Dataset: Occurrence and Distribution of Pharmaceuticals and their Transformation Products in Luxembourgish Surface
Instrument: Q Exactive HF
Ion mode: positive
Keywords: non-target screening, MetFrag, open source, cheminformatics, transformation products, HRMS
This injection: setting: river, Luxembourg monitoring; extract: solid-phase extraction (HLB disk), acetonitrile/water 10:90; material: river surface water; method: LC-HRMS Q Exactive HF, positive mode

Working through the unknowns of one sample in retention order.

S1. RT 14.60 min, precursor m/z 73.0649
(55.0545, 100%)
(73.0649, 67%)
Ion C4H9O+, likely [M+H]+ of C4H8O; structure open. Likely class: Organooxygen compounds.
Peaks: 55.0545 C4H7+ (H2O lost); 73.0649 precursor
Possible structures for C4H8O [M+H]+ (probability): 0.47 Butanone, CCC(C)=O; 0.11 2-methylpropanal, CC(C)C=O; 0.42 not listed

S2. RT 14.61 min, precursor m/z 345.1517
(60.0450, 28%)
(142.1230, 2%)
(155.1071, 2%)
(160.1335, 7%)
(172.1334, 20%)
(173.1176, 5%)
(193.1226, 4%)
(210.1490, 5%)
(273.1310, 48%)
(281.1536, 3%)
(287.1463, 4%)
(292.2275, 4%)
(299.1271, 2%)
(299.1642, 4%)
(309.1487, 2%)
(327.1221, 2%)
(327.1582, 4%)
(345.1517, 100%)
Tentative composition C14H26NaO8+. This scan alone may not settle the call.

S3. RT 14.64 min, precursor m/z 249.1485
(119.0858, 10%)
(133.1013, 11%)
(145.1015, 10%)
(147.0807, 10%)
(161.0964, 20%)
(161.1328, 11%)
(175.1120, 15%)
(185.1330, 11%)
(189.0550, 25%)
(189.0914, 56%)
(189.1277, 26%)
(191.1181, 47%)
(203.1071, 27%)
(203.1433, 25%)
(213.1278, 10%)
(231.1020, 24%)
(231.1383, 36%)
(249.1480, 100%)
Ion C15H21O3+, likely [M+H]+ of C15H20O3; structure open.
Peaks: 119.0858 C9H11+; 133.1013 C10H13+; 145.1015 C11H13+; 147.0807 C10H11O+; 161.0964 C11H13O+ (C4H8O2 lost); 161.1328 C12H17+ (C3H4O3 lost); 175.1120 C12H15O+ (C3H6O2 lost); 185.1330 C14H17+ (CH2O2 + H2O lost); 189.0914 C12H13O2+ (C3H8O lost); 189.1277 C13H17O+ (C2H4O2 lost); 203.1071 C13H15O2+ (C2H6O lost); 203.1433 C14H19O+ (CH2O2 lost); 213.1278 C15H17O+ (2 H2O lost); 231.1383 C15H19O2+ (H2O lost); 249.1480 precursor

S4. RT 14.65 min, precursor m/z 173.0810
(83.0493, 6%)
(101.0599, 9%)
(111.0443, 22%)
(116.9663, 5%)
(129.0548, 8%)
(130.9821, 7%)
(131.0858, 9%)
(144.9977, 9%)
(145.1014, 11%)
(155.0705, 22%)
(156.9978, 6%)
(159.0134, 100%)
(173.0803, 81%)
Tentative composition C8H13O4+. Possibly formed in the source.

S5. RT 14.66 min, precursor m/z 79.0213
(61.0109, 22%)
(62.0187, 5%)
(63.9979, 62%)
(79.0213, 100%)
Best structure, with high confidence: Dimethyl sulfoxide, C[S+](C)[O-] (C2H6OS, [M+H]+).
Peaks: 61.0109 C2H5S+ (H2O lost); 79.0213 precursor
Possible structures for C2H6OS [M+H]+ (probability): 0.90 Dimethyl sulfoxide, C[S+](C)[O-]; 0.10 not listed

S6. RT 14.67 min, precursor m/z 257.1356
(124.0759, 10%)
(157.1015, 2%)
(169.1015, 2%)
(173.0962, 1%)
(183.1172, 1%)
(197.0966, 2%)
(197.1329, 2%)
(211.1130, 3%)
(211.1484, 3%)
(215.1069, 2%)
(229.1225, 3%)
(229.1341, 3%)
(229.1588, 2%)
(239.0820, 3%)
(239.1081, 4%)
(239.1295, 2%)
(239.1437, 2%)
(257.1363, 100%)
Small ions: 169.1015 C13H13+, 157.1015 C12H13+. Formula: undetermined. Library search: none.

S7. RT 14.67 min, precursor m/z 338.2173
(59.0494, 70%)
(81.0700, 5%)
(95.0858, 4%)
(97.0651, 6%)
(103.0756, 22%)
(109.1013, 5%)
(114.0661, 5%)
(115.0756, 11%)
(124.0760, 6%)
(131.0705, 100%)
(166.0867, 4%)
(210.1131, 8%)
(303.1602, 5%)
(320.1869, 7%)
Tentative composition C15H32NO7+.
Peaks: 59.0494 C3H7O+; 81.0700 C6H9+; 95.0858 C7H11+; 97.0651 C6H9O+; 103.0756 C5H11O2+; 109.1013 C8H13+; 115.0756 C6H11O2+; 131.0705 C6H11O3+; 166.0867 C9H12NO2+

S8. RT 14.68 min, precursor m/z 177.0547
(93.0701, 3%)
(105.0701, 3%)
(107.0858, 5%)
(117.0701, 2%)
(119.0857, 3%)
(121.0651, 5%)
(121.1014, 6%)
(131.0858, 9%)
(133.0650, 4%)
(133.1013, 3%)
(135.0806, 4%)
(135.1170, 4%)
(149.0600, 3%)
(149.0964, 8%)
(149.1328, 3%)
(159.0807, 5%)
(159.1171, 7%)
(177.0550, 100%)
Tentative composition C10H9O3+.
